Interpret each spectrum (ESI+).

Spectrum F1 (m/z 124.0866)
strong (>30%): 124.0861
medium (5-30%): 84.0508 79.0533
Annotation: Ion formula C6H10N3+; adduct and structure open. A better scan would help confirm this. Observed at 588 s.

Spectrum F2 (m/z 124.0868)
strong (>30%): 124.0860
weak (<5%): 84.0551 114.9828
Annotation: Likely formula C6H9N3 ([M+H]+, ion C6H10N3+). (p = 0.82). Observed at 589 s.
Fragment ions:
- 84.0551: C3H6N3+ (C3H4 lost)
- 124.0860: precursor

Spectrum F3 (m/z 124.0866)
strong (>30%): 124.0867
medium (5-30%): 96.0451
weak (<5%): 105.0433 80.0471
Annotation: Ion formula probably C6H10N3+. A better scan would help confirm this. Observed at 592 s.
